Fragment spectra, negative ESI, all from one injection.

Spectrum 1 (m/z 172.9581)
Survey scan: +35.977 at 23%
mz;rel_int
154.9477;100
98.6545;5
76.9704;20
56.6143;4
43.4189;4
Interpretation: Mass differences fit H2O to 154.9477. Composition C2H5O5S2-; not identified further. This scan alone may not settle the call. tR 0.1 min. Collision energy 77.

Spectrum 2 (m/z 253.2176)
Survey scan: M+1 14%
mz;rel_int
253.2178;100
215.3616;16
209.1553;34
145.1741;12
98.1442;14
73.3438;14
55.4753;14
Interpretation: Composition C16H29O2-; not identified further. This scan alone may not settle the call. tR 0.3 min. Collision energy 77.

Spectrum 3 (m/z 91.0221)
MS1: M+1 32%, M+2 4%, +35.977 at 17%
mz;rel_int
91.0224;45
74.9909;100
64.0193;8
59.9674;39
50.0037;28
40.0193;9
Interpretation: No formula scored well. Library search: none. tR 0.7 min. Collision energy 77.

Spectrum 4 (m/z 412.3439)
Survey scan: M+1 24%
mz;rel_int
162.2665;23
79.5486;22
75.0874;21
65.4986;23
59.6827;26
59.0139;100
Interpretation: Ion formula probably C24H46NO4-. This scan alone may not settle the call. Some main peaks are unassigned, so the spectrum may be mixed. tR 0.7 min. Collision energy 77.

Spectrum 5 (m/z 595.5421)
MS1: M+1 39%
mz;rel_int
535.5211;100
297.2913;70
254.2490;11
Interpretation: Mass differences fit C2H4O2 to 535.5211. Tentatively N-[2-(hexadecanoylamino)ethyl]hexadecanamide, CCCCCCCCCCCCCCCC(=O)NCCNC(=O)CCCCCCCCCCCCCCC or a related isomer (C34H68N2O2, [M+CH3COO]-). Class: Fatty Acyls. tR 0.7 min. Collision energy 77.
Ranked candidates for C34H68N2O2 [M+CH3COO]-: N-[2-(hexadecanoylamino)ethyl]hexadecanamide, CCCCCCCCCCCCCCCC(=O)NCCNC(=O)CCCCCCCCCCCCCCC 0.50 | N-[4-(tetradecanoylamino)butyl]hexadecanamide, CCCCCCCCCCCCCCCC(=O)NCCCCNC(=O)CCCCCCCCCCCCC 0.05 | other 0.45

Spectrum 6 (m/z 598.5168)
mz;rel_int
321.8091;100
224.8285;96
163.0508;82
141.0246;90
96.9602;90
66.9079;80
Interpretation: Reads as inorganic or metal-containing ion. tR 0.7 min. Collision energy 77.

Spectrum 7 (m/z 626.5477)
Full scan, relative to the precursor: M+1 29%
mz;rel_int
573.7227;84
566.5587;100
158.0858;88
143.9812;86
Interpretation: Reads as inorganic or metal-containing ion. tR 0.7 min. Collision energy 77.

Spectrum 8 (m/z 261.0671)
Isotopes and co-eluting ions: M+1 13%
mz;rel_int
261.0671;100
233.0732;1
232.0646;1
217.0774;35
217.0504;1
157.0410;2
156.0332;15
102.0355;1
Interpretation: Mass differences fit CO2 to 217.0774. Ion formula probably C16H9N2O2-. This scan alone may not settle the call. tR 0.7 min. Collision energy 77.
Ranked candidates for C16H10N2O2 [M-H]-: 5H-indolo[3,2-b]quinoline-11-carboxylic acid, O=C(O)c1c2nc3ccccc3c-2[nH]c2ccccc12 0.12 | other 0.88

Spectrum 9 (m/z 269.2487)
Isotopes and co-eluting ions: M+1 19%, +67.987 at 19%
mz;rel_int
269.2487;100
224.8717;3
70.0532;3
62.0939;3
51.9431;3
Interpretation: Composition C17H33O2-; not identified further. This scan alone may not settle the call. tR 0.8 min. Collision energy 77.

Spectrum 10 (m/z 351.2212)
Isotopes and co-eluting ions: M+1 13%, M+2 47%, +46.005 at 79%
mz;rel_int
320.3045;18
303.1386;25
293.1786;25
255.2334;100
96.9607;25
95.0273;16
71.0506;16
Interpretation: Ion formula probably C17H35O5S-. This ion alone may not settle the call. tR 0.8 min. Collision energy 77.

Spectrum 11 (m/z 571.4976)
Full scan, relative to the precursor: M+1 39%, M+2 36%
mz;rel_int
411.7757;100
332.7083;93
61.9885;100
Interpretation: Ion formula probably C34H68ClN2O2-. This ion alone may not settle the call. Some main peaks are unassigned, so the spectrum may be mixed. tR 0.8 min. Collision energy 77.

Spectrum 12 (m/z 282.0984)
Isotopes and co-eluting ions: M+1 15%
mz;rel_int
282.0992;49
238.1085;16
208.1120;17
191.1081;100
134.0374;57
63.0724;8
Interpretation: Mass differences fit CO2 to 238.1085. Tentative formulas, best first: C13H16NO6- (76% of fragment height). Top candidate: [M-H]- of C13H17NO6. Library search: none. tR 0.8 min. Collision energy 77.

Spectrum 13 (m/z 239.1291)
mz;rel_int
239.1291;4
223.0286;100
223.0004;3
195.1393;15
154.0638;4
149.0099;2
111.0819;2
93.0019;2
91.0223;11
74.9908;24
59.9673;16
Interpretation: Composition C13H19O4-; not identified further. This scan alone may not settle the call. Some main peaks are unassigned, so the spectrum may be mixed. The spectrum may be mixed. tR 0.9 min. Collision energy 77.

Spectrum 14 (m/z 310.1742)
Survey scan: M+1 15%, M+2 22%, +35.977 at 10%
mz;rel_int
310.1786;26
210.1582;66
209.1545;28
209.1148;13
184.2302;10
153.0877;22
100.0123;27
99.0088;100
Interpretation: Composition C17H25O5-; not identified further. The selected precursor is its M+1 isotope peak. tR 0.9 min. Collision energy 77.

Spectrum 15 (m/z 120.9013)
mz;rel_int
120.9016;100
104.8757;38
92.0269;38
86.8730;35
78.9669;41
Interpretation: Reads as inorganic or metal-containing ion. tR 0.9 min. Collision energy 77.

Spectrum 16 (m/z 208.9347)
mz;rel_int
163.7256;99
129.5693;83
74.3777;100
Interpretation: Ion formula probably C2H6ClO5S2-. This ion alone may not settle the call. tR 0.9 min. Collision energy 77.

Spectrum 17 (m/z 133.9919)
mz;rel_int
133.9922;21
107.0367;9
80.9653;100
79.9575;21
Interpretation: Likely 2-cyanoethanesulfonic acid, N#CCCS(=O)(=O)O (C3H5NO3S, [M-H]-). Class: Organic sulfonic acids and derivatives. tR 1.0 min. Collision energy 77.
Ranked candidates for C3H5NO3S [M-H]-: 2-cyanoethanesulfonic acid, N#CCCS(=O)(=O)O 0.78 | other 0.22

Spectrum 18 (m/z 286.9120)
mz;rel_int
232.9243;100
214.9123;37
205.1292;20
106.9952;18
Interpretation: Reads as inorganic or metal-containing ion. tR 1.0 min. Collision energy 77.

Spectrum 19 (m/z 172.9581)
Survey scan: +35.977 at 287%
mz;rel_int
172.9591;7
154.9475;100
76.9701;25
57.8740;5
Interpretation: Mass differences fit H2O to 154.9475. Ion formula probably C2H5O5S2-. This scan alone may not settle the call. tR 1.0 min. Collision energy 77.

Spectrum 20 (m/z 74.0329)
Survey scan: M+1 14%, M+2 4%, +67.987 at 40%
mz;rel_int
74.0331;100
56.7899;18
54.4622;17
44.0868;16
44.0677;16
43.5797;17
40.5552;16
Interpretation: Ion formula probably C3H5O2-. The selected precursor is its M+1 isotope peak. tR 1.0 min. Collision energy 77.

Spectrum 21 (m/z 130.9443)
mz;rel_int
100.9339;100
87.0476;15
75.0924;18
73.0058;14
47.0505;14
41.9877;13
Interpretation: Mass differences fit CH2O to 100.9339. No formula scored well. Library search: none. tR 1.1 min. Collision energy 77.

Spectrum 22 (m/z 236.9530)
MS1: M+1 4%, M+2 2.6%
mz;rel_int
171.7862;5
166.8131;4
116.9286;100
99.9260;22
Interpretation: Reads as inorganic or metal-containing ion. tR 1.1 min. Collision energy 77.

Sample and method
Mass spectrometer: Thermo Orbitrap Exploris 240
Run type: blank
This injection: material: Bacterial cells
Dataset: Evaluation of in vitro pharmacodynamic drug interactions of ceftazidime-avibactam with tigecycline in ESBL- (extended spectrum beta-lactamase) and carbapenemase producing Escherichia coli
